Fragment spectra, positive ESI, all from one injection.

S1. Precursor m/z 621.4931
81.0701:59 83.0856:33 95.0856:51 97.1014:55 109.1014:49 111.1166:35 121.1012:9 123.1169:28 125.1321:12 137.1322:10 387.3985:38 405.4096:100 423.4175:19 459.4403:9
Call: Composition C34H69O9+; not identified further. Elutes at 5.7 min.

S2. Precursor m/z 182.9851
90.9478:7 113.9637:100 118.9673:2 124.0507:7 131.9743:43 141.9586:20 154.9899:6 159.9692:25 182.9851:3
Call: Reads as inorganic or metal-containing ion. Elutes at 5.7 min.

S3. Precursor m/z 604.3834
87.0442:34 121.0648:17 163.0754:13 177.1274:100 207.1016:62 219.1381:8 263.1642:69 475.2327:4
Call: [M+NH4]+ of C34H50O8, probably Cc1cc(CCC(=O)OCCOCCOCCOC(=O)CCc2cc(C)c(O)c(C(C)(C)C)c2)cc(C(C)(C)C)c1O. Elutes at 5.9 min.
Ranked candidates for C34H50O8 [M+NH4]+: Cc1cc(CCC(=O)OCCOCCOCCOC(=O)CCc2cc(C)c(O)c(C(C)(C)C)c2)cc(C(C)(C)C)c1O, p=0.85; something else, p=0.15

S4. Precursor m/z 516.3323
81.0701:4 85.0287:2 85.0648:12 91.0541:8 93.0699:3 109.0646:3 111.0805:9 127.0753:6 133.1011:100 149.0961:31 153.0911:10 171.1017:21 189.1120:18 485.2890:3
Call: Fragments with one fitting formula: 171.1017 C9H15O3+, 149.0961 C10H13O+, 133.1011 C10H13+. Tentative formulas, best first: C30H46NO6+, score 0.89. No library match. Elutes at 6.3 min.

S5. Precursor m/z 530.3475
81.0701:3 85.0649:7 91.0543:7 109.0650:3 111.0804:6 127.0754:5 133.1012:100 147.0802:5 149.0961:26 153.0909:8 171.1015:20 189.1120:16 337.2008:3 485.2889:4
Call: Ion C31H48NO6+, likely [M+NH4]+ of C31H44O6; structure open. Elutes at 6.3 min.

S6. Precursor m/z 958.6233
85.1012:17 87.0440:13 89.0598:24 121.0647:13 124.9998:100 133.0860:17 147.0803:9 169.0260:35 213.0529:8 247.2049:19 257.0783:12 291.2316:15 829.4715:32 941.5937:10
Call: Fragments with one fitting formula: 133.0860 C6H13O3+, 89.0598 C4H9O2+, 85.1012 C6H13+. Often a marker: 133.0860 (polyethylene glycol unit), 89.0598 (polyethylene glycol unit); isomers are possible. No confident formula. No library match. Elutes at 6.4 min.

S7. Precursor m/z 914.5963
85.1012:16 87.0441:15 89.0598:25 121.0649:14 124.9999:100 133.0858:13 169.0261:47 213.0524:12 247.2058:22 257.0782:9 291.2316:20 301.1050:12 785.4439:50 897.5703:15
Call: Mass differences fit NH3 to 897.5703. Fragments with one fitting formula: 89.0598 C4H9O2+, 87.0441 C4H7O2+, 85.1012 C6H13+. Often a marker: 89.0598 (polyethylene glycol unit); isomers are possible. No confident formula. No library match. Elutes at 6.5 min.

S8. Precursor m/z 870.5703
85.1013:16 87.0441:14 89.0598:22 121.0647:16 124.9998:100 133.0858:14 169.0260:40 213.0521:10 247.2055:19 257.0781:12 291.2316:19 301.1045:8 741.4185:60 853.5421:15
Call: Mass differences fit NH3 to 853.5421. Fragments with one fitting formula: 121.0647 C8H9O+, 89.0598 C4H9O2+, 85.1013 C6H13+. Often a marker: 89.0598 (polyethylene glycol unit); isomers are possible. No confident formula. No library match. Elutes at 6.6 min.

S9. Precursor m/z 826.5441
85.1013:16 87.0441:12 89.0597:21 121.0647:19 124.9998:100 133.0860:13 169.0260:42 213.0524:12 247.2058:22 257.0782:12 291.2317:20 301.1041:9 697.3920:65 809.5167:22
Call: Mass differences fit NH3 to 809.5167. Best ion formula, uncertain: C41H81NO13P+. This spectrum alone may not be enough to confirm it. Elutes at 6.6 min.

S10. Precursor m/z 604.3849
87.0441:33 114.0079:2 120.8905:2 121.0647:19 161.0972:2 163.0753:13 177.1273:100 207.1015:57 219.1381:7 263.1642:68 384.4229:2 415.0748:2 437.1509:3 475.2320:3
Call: [M+NH4]+ of C34H50O8, probably Cc1cc(CCC(=O)OCCOCCOCCOC(=O)CCc2cc(C)c(O)c(C(C)(C)C)c2)cc(C(C)(C)C)c1O. Elutes at 6.7 min.
Ranked candidates for C34H50O8 [M+NH4]+: Cc1cc(CCC(=O)OCCOCCOCCOC(=O)CCc2cc(C)c(O)c(C(C)(C)C)c2)cc(C(C)(C)C)c1O, p=0.84; something else, p=0.16

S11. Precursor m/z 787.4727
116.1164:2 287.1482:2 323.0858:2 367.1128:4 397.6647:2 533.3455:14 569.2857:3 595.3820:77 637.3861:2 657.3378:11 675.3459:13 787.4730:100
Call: Ion C39H73NaO12P+, likely [M+Na]+ of C39H73O12P; structure open. Another ion of the same compound would help confirm this. Elutes at 6.8 min.

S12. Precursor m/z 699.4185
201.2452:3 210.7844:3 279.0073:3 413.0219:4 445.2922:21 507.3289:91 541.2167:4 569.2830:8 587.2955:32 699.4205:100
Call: Ion C35H65NaO10P+, likely [M+Na]+ of C35H65O10P; structure open. Another ion of the same compound would help confirm this. Elutes at 6.8 min.

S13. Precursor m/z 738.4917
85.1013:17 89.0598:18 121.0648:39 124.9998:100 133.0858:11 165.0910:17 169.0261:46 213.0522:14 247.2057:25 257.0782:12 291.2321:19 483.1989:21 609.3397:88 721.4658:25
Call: Mass differences fit NH3 to 721.4658. Ion C37H73NO11P+, likely [M+NH4]+ of C37H69O11P; structure open. Elutes at 6.8 min.

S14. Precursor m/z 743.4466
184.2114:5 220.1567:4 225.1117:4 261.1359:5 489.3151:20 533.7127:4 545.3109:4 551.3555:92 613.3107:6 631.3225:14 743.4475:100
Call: Ion C37H69NaO11P+, likely [M+Na]+ of C37H69O11P; structure open. Another ion of the same compound would help confirm this. Elutes at 6.9 min.

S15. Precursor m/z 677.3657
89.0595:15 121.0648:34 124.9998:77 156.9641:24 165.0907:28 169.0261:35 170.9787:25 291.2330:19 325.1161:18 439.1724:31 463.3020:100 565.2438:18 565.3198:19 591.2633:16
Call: Fragments with one fitting formula: 121.0648 C8H9O+, 89.0595 C4H9O2+. Often a marker: 89.0595 (polyethylene glycol unit); isomers are possible. No confident formula. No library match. Elutes at 7.0 min.

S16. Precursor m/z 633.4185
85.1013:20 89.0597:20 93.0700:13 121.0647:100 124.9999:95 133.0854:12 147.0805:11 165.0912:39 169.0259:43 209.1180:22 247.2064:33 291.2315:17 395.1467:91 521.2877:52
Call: Best ion formula, uncertain: C33H61O11+. Elutes at 7.1 min.

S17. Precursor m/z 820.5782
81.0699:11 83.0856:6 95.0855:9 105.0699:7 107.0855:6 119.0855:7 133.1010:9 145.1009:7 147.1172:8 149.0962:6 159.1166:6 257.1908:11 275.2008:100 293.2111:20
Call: Fragments with one fitting formula: 133.1010 C10H13+, 95.0855 C7H11+, 81.0699 C6H9+. No confident formula. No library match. Elutes at 7.1 min.

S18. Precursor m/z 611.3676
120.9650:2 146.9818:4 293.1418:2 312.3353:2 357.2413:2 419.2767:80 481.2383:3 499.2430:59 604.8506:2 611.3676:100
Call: Ion C31H57NaO8P+, likely [M+Na]+ of C31H57O8P; structure open. Another ion of the same compound would help confirm this. Elutes at 7.1 min.

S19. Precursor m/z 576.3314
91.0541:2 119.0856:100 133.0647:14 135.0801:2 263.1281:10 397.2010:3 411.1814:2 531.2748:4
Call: Fragments with one fitting formula: 119.0856 C9H11+. Tentative formulas, best first: C35H46NO6+, score 0.55. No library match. Elutes at 7.1 min.

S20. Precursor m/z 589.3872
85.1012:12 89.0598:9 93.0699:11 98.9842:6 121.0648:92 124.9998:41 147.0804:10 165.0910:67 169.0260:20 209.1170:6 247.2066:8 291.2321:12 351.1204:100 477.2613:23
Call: Ion C31H58O8P+, likely [M+H]+ of C31H57O8P; structure open. Elutes at 7.1 min.

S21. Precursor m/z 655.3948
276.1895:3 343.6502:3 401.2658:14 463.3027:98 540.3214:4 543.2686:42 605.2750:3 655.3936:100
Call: Ion C33H61NaO9P+, likely [M+Na]+ of C33H61O9P; structure open. Another ion of the same compound would help confirm this. Elutes at 7.1 min.

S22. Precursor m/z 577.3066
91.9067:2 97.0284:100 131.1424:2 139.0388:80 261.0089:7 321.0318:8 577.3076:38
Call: Fragments with one fitting formula: 139.0388 C7H7O3+, 97.0284 C5H5O2+. No confident formula. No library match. Elutes at 7.3 min.

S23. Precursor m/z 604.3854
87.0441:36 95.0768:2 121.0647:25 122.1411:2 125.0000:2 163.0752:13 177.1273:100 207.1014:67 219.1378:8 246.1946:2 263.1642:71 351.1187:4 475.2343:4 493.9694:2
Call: [M+NH4]+ of C34H50O8, probably Cc1cc(CCC(=O)OCCOCCOCCOC(=O)CCc2cc(C)c(O)c(C(C)(C)C)c2)cc(C(C)(C)C)c1O. Elutes at 7.5 min.
Ranked candidates for C34H50O8 [M+NH4]+: Cc1cc(CCC(=O)OCCOCCOCCOC(=O)CCc2cc(C)c(O)c(C(C)(C)C)c2)cc(C(C)(C)C)c1O, p=0.84; something else, p=0.16

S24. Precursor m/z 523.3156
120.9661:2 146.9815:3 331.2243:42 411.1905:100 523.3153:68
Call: Tentative formulas, best first: C27H49NaO6P+, score 0.15. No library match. Elutes at 7.5 min.

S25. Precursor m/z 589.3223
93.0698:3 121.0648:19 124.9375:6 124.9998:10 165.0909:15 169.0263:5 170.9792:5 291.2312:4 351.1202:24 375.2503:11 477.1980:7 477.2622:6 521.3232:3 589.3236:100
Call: Best ion formula, uncertain: C29H49O12+. This spectrum alone may not be enough to confirm it. Elutes at 7.6 min.

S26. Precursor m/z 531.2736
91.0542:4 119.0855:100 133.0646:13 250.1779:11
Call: Fragments with one fitting formula: 119.0855 C9H11+. Tentative formulas, best first: C33H39O6+, score 0.62; C25H43N2O8S+, score 0.37. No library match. Elutes at 7.6 min.

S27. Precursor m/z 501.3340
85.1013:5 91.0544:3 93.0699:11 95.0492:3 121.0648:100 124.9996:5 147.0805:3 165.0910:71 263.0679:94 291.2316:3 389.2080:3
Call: Fragments with one fitting formula: 121.0648 C8H9O+, 93.0699 C7H9+, 85.1013 C6H13+. Tentative formulas, best first: C27H50O6P+, score 0.72. The first would be C27H49O6P as [M+H]+. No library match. Elutes at 7.6 min.

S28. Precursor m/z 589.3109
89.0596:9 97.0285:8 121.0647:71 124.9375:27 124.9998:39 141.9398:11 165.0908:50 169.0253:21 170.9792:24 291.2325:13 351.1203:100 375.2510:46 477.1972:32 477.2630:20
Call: Fragments with one fitting formula: 121.0647 C8H9O+, 97.0285 C5H5O2+, 89.0596 C4H9O2+. No confident formula. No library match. Elutes at 7.6 min.

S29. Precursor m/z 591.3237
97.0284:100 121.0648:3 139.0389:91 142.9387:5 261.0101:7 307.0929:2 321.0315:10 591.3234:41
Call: Fragments with one fitting formula: 139.0389 C7H7O3+, 97.0284 C5H5O2+. Tentative formulas, best first: C28H52N2O7PS+, score 0.15. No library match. Elutes at 7.9 min.

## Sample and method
Species: Tunicata
Instrument: Q Exactive
Study design: Didemnid tunicates were collected around Algoa Bay, extracted for untargeted LC-MS/MS. The data were used for feature-based molecular networking and GNPS ion identity networking to explore natural products across tunicate species and sites.
Preparation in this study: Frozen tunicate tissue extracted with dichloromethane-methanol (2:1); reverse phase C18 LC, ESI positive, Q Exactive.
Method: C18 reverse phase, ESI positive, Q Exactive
Extract: dichloromethane-methanol (2:1)
Material: tunicate tissue
Project: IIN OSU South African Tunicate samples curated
